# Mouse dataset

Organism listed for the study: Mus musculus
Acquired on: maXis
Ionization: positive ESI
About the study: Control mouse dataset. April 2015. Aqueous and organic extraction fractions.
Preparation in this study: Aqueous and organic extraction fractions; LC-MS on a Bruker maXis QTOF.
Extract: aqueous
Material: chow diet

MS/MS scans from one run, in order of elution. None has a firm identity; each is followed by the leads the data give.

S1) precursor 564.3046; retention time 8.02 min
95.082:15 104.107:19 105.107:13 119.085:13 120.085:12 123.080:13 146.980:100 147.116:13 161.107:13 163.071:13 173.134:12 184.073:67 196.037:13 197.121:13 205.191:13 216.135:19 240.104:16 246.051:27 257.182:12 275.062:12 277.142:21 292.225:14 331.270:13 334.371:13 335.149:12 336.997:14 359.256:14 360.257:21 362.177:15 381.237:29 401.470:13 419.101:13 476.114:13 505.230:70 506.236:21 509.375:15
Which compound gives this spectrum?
Neutral losses: C3H9N to 505.230. Fragment formulas: 505.230 C25H39NaO7P+, 216.135 C12H19NNaO+, 147.116 C11H15+, 123.080 C8H11O+, 119.085 C9H11+, 104.107 C5H14NO+. Ion formula probably C28H48NNaO7P+.

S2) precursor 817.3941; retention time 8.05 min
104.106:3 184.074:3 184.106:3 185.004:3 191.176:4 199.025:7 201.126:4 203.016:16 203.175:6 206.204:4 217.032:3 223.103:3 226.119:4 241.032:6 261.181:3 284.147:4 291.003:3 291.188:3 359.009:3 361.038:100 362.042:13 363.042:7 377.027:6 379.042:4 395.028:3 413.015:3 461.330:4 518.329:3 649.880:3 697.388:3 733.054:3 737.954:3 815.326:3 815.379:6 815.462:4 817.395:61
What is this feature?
Ion C41H62NaO15+, likely [M+Na]+ of C41H62O15; structure open.
Structure candidates for C41H62O15 [M+Na]+, most likely first: Betavulgaroside IV, CC1(C)CCC2(C(=O)O)CCC3(C)C(=CCC4C5(C)CCC(OC6OC(C(=O)O)C(O)C(OC(OCC(=O)O)C(O)C(=O)O)C6O)C(C)(C)C5CCC43C)C2C1, p=0.39; not listed, p=0.61

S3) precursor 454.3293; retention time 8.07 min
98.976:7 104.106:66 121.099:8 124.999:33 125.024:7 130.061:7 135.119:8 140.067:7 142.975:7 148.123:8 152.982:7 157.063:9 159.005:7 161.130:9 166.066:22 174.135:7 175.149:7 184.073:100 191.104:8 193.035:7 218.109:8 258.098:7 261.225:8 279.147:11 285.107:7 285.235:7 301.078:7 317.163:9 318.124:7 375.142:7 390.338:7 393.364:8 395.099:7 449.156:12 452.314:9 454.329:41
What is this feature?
Fragments: 184.073 C5H15NO4P+, 159.005 C2H8O6P+, 157.063 C11H9O+, 124.999 C2H6O4P+, 104.106 C5H14NO+. Ion formula probably C22H49NO6P+. Likely class: Glycerophospholipids.

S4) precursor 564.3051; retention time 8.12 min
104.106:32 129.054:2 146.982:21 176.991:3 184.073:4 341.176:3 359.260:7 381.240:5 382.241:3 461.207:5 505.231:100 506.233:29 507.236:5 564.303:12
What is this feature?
Neutral losses: C3H9N to 505.231. Main product ions: 505.231 C25H39NaO7P+, 146.982 C2H5NaO4P+, 104.106 C5H14NO+. Likely the lipid LPC 20:5 (C28H48NO7P, [M+Na]+).

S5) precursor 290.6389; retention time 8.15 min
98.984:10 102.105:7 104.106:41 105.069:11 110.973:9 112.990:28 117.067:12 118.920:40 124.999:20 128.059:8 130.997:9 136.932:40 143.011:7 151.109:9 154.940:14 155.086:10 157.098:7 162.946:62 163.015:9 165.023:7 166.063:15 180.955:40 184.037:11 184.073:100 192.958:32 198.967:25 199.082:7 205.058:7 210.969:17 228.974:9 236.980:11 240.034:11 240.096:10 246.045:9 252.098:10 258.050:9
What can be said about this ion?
Not annotated.

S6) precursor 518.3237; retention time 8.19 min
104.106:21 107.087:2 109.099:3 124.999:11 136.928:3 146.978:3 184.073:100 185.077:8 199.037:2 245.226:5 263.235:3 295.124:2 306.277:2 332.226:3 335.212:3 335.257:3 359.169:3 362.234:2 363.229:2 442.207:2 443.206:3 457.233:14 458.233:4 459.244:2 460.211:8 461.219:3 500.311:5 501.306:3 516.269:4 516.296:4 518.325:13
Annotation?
Fragments: 500.311 C26H47NO6P+, 184.073 C5H15NO4P+, 124.999 C2H6O4P+, 104.106 C5H14NO+. Tentatively the lipid LPC 18:3 (C26H48NO7P, [M+H]+).

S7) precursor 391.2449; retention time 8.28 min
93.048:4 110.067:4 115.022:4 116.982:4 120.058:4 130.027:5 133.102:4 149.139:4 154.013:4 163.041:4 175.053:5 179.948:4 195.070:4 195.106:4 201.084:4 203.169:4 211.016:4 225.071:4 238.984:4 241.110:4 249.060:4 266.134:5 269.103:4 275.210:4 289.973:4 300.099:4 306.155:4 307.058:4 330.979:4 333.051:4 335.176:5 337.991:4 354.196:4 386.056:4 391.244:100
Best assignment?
Main product ions: 133.102 C10H13+, 116.982 C3HO5+. Ion formula probably C21H36NaO5+.

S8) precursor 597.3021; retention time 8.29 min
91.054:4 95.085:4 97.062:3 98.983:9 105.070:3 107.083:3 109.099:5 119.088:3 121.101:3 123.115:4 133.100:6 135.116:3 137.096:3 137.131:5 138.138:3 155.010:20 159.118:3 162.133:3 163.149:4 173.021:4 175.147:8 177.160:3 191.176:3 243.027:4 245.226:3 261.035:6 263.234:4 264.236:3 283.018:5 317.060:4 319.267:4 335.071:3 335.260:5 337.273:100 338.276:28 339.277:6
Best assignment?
Assigned ions: 337.273 C21H37O3+, 155.010 C3H8O5P+. Tentatively the lipid LPI 18:2 (C27H49O12P, [M+H]+).

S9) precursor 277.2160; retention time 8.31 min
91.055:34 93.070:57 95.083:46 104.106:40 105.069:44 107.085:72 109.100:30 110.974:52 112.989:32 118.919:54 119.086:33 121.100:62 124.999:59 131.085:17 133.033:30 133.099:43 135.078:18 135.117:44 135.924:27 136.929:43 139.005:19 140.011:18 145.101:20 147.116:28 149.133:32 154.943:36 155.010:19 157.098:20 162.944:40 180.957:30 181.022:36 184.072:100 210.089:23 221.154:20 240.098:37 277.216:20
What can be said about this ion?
Neutral losses: C4H8 to 221.154. Fragments with one fitting formula: 135.117 C10H15+, 107.085 C8H11+, 105.069 C8H9+, 93.070 C7H9+, 91.055 C7H7+. Possible markers: 91.055 (benzyl or tropylium).

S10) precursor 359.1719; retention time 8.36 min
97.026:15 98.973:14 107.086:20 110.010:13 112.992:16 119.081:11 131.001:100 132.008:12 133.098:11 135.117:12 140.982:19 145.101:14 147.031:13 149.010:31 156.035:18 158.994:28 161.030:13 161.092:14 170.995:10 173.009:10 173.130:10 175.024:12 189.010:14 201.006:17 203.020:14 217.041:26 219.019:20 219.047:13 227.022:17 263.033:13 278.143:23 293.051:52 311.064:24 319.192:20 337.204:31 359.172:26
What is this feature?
Fragments with one fitting formula: 145.101 C11H13+, 135.117 C10H15+, 107.086 C8H11+.

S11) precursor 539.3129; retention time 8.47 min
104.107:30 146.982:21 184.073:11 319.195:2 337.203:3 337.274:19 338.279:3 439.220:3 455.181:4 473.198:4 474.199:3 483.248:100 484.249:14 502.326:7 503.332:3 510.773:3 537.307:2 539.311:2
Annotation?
Neutral losses: C4H8 to 483.248. Fragments with one fitting formula: 104.107 C5H14NO+. Possible markers: 104.107 (choline).

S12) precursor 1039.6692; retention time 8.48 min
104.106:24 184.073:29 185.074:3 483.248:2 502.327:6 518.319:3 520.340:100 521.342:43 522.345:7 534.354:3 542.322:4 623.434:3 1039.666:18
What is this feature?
Main product ions: 184.073 C5H15NO4P+, 104.106 C5H14NO+. Ion formula probably C52H101N2O14P2+. Some main peaks are unassigned, so the spectrum may be mixed.

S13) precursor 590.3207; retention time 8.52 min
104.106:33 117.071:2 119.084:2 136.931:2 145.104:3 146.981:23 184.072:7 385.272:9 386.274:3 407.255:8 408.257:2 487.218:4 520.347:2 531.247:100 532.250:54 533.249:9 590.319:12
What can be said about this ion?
Neutral losses: C3H9N to 531.247. Fragment formulas: 531.247 C27H41NaO7P+, 146.981 C2H5NaO4P+, 104.106 C5H14NO+. Tentatively the lipid LPC 22:6 (C30H50NO7P, [M+Na]+).

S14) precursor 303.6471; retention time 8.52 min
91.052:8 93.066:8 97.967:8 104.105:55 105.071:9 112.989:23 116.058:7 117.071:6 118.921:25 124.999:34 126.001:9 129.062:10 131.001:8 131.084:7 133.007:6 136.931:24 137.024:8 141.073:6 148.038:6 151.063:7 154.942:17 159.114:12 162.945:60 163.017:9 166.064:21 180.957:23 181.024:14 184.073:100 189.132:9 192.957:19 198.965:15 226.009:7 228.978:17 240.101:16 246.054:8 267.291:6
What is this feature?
Unassigned.

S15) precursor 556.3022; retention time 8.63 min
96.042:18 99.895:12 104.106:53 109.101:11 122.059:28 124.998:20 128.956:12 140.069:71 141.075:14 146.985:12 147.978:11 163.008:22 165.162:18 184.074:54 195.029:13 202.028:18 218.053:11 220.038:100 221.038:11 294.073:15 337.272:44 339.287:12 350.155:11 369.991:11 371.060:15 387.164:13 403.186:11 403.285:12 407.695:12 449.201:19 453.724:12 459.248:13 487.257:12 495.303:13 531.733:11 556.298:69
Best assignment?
Fragment formulas: 337.272 C21H37O3+, 184.074 C5H15NO4P+, 140.069 C7H10NO2+, 104.106 C5H14NO+. Ion formula probably C28H47NO8P+.

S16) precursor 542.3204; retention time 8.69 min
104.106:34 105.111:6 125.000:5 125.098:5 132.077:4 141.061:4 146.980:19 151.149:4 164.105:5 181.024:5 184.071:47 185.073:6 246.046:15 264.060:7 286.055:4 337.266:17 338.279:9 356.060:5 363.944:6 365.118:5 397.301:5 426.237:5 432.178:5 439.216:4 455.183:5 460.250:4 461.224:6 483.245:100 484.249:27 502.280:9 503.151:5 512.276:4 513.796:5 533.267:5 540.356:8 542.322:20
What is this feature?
Neutral losses: C3H9N to 483.245. Fragment formulas: 483.245 C23H41NaO7P+, 264.060 C7H16NNaO6P+, 104.106 C5H14NO+. Likely the lipid LPC 18:2 (C26H50NO7P, [M+Na]+).
